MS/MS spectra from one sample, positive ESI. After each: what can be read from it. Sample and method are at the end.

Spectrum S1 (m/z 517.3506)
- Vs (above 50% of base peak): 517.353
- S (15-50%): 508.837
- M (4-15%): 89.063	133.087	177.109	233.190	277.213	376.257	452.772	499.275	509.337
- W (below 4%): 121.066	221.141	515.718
Best ion formula, uncertain: C31H49O6+. Retention time: 45 s.

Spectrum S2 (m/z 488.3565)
- Vs (above 50% of base peak): 471.330 [C26H47O7+ (NH3 lost)]	488.356 [precursor]
- S (15-50%): 359.205 [C18H31O7+]
- M (4-15%): 133.086	165.090 [C10H13O2+]	233.189 [C16H25O+]	277.214
- W (below 4%): 89.062	121.066 [C8H9O+]	147.079	177.112	209.116	271.152	315.182
[M+NH4]+ of C26H46O7; a weak lead is CC(C)(C)CC(C)(C)c1ccc(OCCOCCOCCOCCOCCOCCO)cc1 or something close to it. Likely class: Benzene and substituted derivatives. Confidence 0.53. Retention time: 60 s.
Structure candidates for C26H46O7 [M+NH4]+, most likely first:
- CC(C)(C)CC(C)(C)c1ccc(OCCOCCOCCOCCOCCOCCO)cc1 46%
- other 54%

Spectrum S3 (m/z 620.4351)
- Vs (above 50% of base peak): 620.434 [precursor]
- S (15-50%): 603.409 [C32H59O10+ (NH3 lost)]
- M (4-15%): 133.086 [C6H13O3+]	177.113 [C8H17O4+]	233.190 [C16H25O+]	277.217 [C18H29O2+]	321.242 [C20H33O3+]	491.284 [C24H43O10+]
- W (below 4%): 89.061	121.065	165.091 [C10H13O2+]	221.138	559.382	618.459
[M+NH4]+ of C32H58O10; best candidate, uncertain: Igepal CA, CC(C)(C)CC(C)(C)c1ccc(OCCOCCOCCOCCOCCOCCOCCOCCOCCO)cc1. Likely class: Benzene and substituted derivatives. Confidence 0.57. Retention time: 61 s.
Structure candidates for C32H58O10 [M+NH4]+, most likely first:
- Igepal CA, CC(C)(C)CC(C)(C)c1ccc(OCCOCCOCCOCCOCCOCCOCCOCCOCCO)cc1 57%
- CCCCCCCCc1ccc(OCCOCCOCCOCCOCCOCCOCCOCCOCCO)cc1 13%
- other 30%

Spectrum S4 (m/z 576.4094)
- Vs (above 50% of base peak): 559.381 [C30H55O9+ (NH3 lost)]	576.407 [precursor]
- S (15-50%): 277.216 [C18H29O2+]	447.258 [C22H39O9+]
- M (4-15%): 89.061	133.086 [C6H13O3+]	165.091 [C10H13O2+]	177.112 [C8H17O4+]	233.189 [C16H25O+]	321.242
- W (below 4%): 121.065 [C8H9O+]	209.117 [C12H17O3+]	221.137	574.573
[M+NH4]+ of C30H54O9, probably Anapoe-X-114, CC(C)(C)CC(C)(C)c1ccc(OCCOCCOCCOCCOCCOCCOCCOCCO)cc1. Likely class: Benzene and substituted derivatives. Confidence 0.73. Retention time: 63 s.
Structure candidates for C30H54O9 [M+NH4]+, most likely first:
- Anapoe-X-114, CC(C)(C)CC(C)(C)c1ccc(OCCOCCOCCOCCOCCOCCOCCOCCO)cc1 73%
- CCCCCCCCc1ccc(OCCOCCOCCOCCOCCOCCOCCOCCO)cc1 4%
- other 23%

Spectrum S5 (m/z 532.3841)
- Vs (above 50% of base peak): 515.356 [C28H51O8+ (NH3 lost)]	532.381 [precursor]
- S (15-50%): 277.216 [C18H29O2+]	403.231 [C20H35O8+]
- M (4-15%): 89.061	121.065 [C8H9O+]	133.086	165.091 [C10H13O2+]	177.112	209.117 [C12H17O3+]	233.190 [C16H25O+]	321.242
- W (below 4%): 147.080	315.180
[M+NH4]+ of C28H50O8, probably CC(C)(C)CC(C)(C)c1ccc(OCCOCCOCCOCCOCCOCCOCCO)cc1. Likely class: Benzene and substituted derivatives. Confidence 0.73. Retention time: 65 s.
Structure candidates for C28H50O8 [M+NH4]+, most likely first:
- CC(C)(C)CC(C)(C)c1ccc(OCCOCCOCCOCCOCCOCCOCCO)cc1 73%
- CCCCCC(C)(C)c1ccc(OCCOCCOCCOCCOCCOCCOCCO)cc1 3%
- other 24%

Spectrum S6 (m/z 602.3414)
- Vs (above 50% of base peak): 602.340 [precursor]
- S (15-50%): 419.276 [C23H40NaO5+]	543.267 [C25H45NaO9P+ (C3H9N lost)]
- W (below 4%): 86.099	146.981	184.073	342.302 [C20H40NO3+]	390.273 [C18H42NNaO4P+]	397.289	441.240 [C21H39NaO6P+]	461.321 [C26H46NaO5+]	478.335	584.328 [C28H52NNaO8P+ (H2O lost)]	600.421
A weak lead: PC 20:1;O, C28H54NO9P, [M+Na]+. Confidence 0.65. Retention time: 91 s.

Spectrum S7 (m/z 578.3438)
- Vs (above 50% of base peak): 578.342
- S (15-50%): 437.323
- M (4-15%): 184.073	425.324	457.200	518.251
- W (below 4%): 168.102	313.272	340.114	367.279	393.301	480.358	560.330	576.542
Best ion formula, uncertain: C28H53NO9P+. Retention time: 114 s.

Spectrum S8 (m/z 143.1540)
- Vs (above 50% of base peak): 143.154 [precursor]
- M (4-15%): 59.064	84.082 [C5H10N+ (C3H9N lost)]	101.107 [C5H13N2+ (C3H6 lost)]
- W (below 4%): 60.047	102.094	125.107
Ion C8H19N2+, likely [M+H]+ of C8H18N2; structure open. Likely class: Organonitrogen compounds. Confidence 0.87. Retention time: 168 s.
Structure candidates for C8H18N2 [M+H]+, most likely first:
- N,N'-di(propan-2-yl)ethene-1,2-diamine, CC(C)NC=CNC(C)C 6%
- N,N'-di(propan-2-yl)ethanimidamide, CC(=NC(C)C)NC(C)C 6%
- other 88%

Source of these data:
Source: Mus musculus
Study design: Lipidomics of plasma, kidney, sciatic nerve and retina from control (db/m) and diabetic (db/db) mice. The study compares diabetic with control animals within each tissue to look at microvascular complications.
Genotype: db/db
Material: kidney
Enos background: +/+
Health: diabetic
Data set: Metabolomics Workbench ST000672 - GNPS - Diabetic Microvascular Plasma/Tissue Comparison (part II)
Tags: Metabolomics Workbench, ST000672, MS analysis
